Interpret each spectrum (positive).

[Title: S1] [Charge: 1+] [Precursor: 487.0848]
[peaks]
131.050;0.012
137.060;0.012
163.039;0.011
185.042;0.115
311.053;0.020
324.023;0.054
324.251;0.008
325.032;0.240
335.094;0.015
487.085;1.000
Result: [M+Na]+ of C21H20O12; a weak lead is Hyperoside, O=c1c(OC2OC(CO)C(O)C(O)C2O)c(-c2ccc(O)c(O)c2)oc2cc(O)cc(O)c12 or something close to it. Likely class: Flavonoids. RT 273 s.
Chance of each structure for C21H20O12 [M+Na]+: Hyperoside, O=c1c(OC2OC(CO)C(O)C(O)C2O)c(-c2ccc(O)c(O)c2)oc2cc(O)cc(O)c12, p=64%; Isoquercitroside, O=c1c(OC2OC(C(O)CO)C(O)C2O)c(-c2ccc(O)c(O)c2)oc2cc(O)cc(O)c12, p=8%; something else, p=28%
Peaks: 131.050 = C9H7O+; 137.060 = C8H9O2+; 163.039 = C9H7O3+; 185.042 = C6H10NaO5+; 311.053 = C15H12NaO6+; 324.023 = C15H9NaO7+•; 325.032 = C15H10NaO7+; 487.085 = C21H20NaO12+ (precursor)

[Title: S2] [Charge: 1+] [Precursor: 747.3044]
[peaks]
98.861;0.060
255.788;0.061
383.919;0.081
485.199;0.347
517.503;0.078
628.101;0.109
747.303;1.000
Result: The ion is C32H52NaO18+. This ion alone may not settle the call. RT 274 s.

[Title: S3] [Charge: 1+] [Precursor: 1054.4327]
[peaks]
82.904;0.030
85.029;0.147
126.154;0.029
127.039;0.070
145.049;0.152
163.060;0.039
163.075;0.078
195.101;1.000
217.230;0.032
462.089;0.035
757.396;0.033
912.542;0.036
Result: C46H72NO26+; most likely C23H34O13 as [2M+NH4]+. No structure assigned. This ion alone may not settle the call. RT 282 s.
Peaks: 85.029 = C4H5O2+; 127.039 = C6H7O3+; 145.049 = C6H9O4+; 163.075 = C10H11O2+; 195.101 = C11H15O3+

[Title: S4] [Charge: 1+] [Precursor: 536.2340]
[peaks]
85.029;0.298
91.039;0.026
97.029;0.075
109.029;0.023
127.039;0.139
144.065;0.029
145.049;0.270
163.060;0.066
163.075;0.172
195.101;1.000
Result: [M+NH4]+ of C23H34O13; a weak lead is C=CCc1cc(OC)c(OC2OC(COC3OC(CO)C(O)C(O)C3O)C(O)C(O)C2O)c(OC)c1 or something close to it. RT 281 s.
Chance of each structure for C23H34O13 [M+NH4]+: C=CCc1cc(OC)c(OC2OC(COC3OC(CO)C(O)C(O)C3O)C(O)C(O)C2O)c(OC)c1, p=23%; something else, p=77%
Peaks: 85.029 = C4H5O2+; 97.029 = C5H5O2+; 127.039 = C6H7O3+; 145.049 = C6H9O4+; 163.060 = C6H11O5+; 163.075 = C10H11O2+; 195.101 = C11H15O3+

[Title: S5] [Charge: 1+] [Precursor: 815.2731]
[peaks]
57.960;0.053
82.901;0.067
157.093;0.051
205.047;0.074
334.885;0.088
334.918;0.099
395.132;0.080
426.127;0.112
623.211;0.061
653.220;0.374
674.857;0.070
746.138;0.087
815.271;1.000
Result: Ion formula probably C38H48NaO18+. RT 285 s.
Peaks: 205.047 = C9H10NaO4+; 426.127 = C30H18O3+•; 653.220 = C32H38NaO13+; 815.271 = C38H48NaO18+ (precursor)

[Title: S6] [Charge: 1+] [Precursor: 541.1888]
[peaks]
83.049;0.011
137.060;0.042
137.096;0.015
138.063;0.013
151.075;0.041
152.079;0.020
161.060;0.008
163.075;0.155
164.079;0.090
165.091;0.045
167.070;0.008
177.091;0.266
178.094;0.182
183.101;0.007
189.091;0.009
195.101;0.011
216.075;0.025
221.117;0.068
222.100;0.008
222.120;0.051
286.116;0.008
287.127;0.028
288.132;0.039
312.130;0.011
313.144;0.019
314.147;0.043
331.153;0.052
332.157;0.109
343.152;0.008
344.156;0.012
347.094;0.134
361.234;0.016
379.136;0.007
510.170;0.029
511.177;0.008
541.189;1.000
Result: Ion formula probably C23H34NaO13+. A better scan would help confirm this. RT 283 s.
Peaks: 83.049 = C5H7O+; 137.060 = C8H9O2+; 137.096 = C9H13O+; 151.075 = C9H11O2+; 163.075 = C10H11O2+; 165.091 = C10H13O2+; 177.091 = C11H13O2+; 195.101 = C11H15O3+; 221.117 = C13H17O3+; 347.094 = C12H20NaO10+; 510.170 = C22H31NaO12+•; 541.189 = C23H34NaO13+ (precursor)

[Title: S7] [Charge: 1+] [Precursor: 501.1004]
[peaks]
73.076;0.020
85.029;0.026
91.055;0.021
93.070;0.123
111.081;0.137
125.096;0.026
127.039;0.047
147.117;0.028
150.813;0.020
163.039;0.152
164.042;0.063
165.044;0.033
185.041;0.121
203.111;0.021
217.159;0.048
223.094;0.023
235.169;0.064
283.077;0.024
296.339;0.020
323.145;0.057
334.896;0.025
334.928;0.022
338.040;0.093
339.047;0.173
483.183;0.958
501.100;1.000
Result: C22H22NaO12+; most likely C22H22O12 as [M+Na]+. No structure assigned. RT 289 s.

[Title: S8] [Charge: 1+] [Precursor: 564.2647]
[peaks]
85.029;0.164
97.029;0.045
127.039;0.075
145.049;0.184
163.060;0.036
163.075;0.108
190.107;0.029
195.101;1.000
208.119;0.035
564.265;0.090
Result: C25H42NO13+; most likely C25H38O13 as [M+NH4]+. No structure assigned. RT 281 s.
Peaks: 85.029 = C4H5O2+; 97.029 = C5H5O2+; 127.039 = C6H7O3+; 145.049 = C6H9O4+; 163.075 = C10H11O2+; 195.101 = C11H15O3+; 564.265 = C25H42NO13+ (precursor)

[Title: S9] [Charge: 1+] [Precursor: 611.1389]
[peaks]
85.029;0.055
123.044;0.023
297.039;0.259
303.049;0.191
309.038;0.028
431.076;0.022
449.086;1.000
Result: C30H27O14+; most likely C30H26O14 as [M+H]+. No structure assigned. Likely class: Flavonoids. RT 288 s.
Peaks: 85.029 = C4H5O2+; 297.039 = C16H9O6+; 303.049 = C15H11O7+; 449.086 = C24H17O9+

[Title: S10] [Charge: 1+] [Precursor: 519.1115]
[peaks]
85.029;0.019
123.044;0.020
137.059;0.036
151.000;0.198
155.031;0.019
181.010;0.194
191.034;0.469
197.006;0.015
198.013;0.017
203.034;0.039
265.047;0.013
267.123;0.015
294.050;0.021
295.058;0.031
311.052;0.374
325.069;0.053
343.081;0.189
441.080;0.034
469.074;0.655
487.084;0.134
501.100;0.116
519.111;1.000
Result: Ion formula probably C22H24NaO13+. RT 271 s.
Peaks: 137.059 = C8H9O2+; 151.000 = C5H4NaO4+; 181.010 = C6H6NaO5+; 191.034 = C10H7O4+; 203.034 = C11H7O4+; 295.058 = C15H12NaO5+; 311.052 = C15H12NaO6+; 325.069 = C16H14NaO6+; 487.084 = C21H20NaO12+; 501.100 = C22H22NaO12+; 519.111 = C22H24NaO13+ (precursor)

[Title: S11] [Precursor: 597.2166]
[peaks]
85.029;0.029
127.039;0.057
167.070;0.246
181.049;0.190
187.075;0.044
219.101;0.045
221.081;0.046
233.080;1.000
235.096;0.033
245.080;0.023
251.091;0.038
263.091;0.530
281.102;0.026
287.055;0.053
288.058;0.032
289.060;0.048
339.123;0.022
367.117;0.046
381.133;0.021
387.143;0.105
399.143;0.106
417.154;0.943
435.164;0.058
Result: [M+H]+ of C28H36O14; a weak lead is COc1cc(C(=O)C2COC(c3cc(OC)c(OC4OC(CO)C(O)C(O)C4O)c(OC)c3)C2CO)cc(OC)c1O or something close to it. Likely class: Lignan glycosides. RT 276 s.
Peaks: 127.039 = C6H7O3+; 167.070 = C9H11O3+; 181.049 = C9H9O4+; 187.075 = C12H11O2+; 219.101 = C13H15O3+; 221.081 = C12H13O4+; 233.080 = C13H13O4+; 263.091 = C14H15O5+; 287.055 = C15H11O6+; 387.143 = C21H23O7+; 399.143 = C22H23O7+; 417.154 = C22H25O8+; 435.164 = C22H27O9+

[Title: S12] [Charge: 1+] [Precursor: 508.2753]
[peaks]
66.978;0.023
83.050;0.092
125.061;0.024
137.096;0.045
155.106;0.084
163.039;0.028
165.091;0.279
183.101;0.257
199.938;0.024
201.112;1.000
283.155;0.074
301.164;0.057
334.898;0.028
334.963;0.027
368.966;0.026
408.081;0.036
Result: Ion formula probably C23H42NO11+. This ion alone may not settle the call. RT 293 s.
Peaks: 83.050 = C5H7O+; 137.096 = C9H13O+; 155.106 = C9H15O2+; 165.091 = C10H13O2+; 183.101 = C10H15O3+; 201.112 = C10H17O4+; 283.155 = C15H23O5+; 301.164 = C15H25O6+

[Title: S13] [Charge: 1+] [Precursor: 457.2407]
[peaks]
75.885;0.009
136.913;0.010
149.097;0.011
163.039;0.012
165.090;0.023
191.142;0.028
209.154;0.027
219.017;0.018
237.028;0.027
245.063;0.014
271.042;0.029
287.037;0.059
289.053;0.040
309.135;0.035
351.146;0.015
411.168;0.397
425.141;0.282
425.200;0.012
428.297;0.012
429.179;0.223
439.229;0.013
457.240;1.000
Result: The ion is C21H38NaO9+. A better scan would help confirm this. RT 287 s.

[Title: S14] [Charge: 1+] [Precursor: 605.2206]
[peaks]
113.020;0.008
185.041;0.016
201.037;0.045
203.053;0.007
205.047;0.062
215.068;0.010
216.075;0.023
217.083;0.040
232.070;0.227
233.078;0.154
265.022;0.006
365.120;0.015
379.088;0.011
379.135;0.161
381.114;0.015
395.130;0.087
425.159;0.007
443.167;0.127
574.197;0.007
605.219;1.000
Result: [M+Na]+ of C28H38O13; a weak lead is COc1cc(C=CCO)cc(OC)c1OC(C)C(O)c1cc(OC)c(OC2OC(CO)C(O)C(O)C2O)c(OC)c1 or something close to it. RT 295 s.
Chance of each structure for C28H38O13 [M+Na]+: COc1cc(C=CCO)cc(OC)c1OC(C)C(O)c1cc(OC)c(OC2OC(CO)C(O)C(O)C2O)c(OC)c1, p=21%; something else, p=79%
Peaks: 185.041 = C6H10NaO5+; 201.037 = C6H10NaO6+; 205.047 = C9H10NaO4+; 215.068 = C11H12NaO3+; 216.075 = C11H13NaO3+•; 217.083 = C11H14NaO3+; 232.070 = C11H13NaO4+•; 233.078 = C11H14NaO4+; 365.120 = C16H22NaO8+; 379.088 = C14H19O12+; 379.135 = C17H24NaO8+; 395.130 = C17H24NaO9+; 443.167 = C22H28NaO8+; 605.219 = C28H38NaO13+ (precursor)

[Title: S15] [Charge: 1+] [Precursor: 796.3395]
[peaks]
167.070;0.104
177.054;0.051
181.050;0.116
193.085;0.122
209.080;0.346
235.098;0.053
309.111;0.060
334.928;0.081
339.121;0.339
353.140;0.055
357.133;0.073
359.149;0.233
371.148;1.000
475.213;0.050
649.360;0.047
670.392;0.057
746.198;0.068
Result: C38H54NO17+; most likely C38H50O17 as [M+NH4]+. No structure assigned. A better scan would help confirm this. RT 290 s.
Peaks: 167.070 = C9H11O3+; 177.054 = C10H9O3+; 181.050 = C9H9O4+; 193.085 = C11H13O3+; 209.080 = C11H13O4+; 235.098 = C13H15O4+; 309.111 = C19H17O4+; 353.140 = C21H21O5+; 357.133 = C20H21O6+; 359.149 = C20H23O6+; 371.148 = C21H23O6+; 649.360 = C35H53O11+

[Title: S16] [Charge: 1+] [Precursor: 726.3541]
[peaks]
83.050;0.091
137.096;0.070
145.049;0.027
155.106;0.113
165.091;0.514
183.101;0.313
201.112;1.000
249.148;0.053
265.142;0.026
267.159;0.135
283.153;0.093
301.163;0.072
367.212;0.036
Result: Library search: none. Tentative formulas, best first: C32H56NO17+, score 0.76. Top candidate: [M+NH4]+ of C32H52O17. Assuming C32H56NO17+: fragments: 301.163 C15H25O6+, 283.153 C15H23O5+, 267.159 C15H23O4+, 249.148 C15H21O3+, 201.112 C10H17O4+, 183.101 C10H15O3+, 165.091 C10H13O2+, 155.106 C9H15O2+, 137.096 C9H13O+, 83.050 C5H7O+. RT 294 s.

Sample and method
Organism or sample type: Ilex verticillata
Instrument: Orbitrap Fusion
Study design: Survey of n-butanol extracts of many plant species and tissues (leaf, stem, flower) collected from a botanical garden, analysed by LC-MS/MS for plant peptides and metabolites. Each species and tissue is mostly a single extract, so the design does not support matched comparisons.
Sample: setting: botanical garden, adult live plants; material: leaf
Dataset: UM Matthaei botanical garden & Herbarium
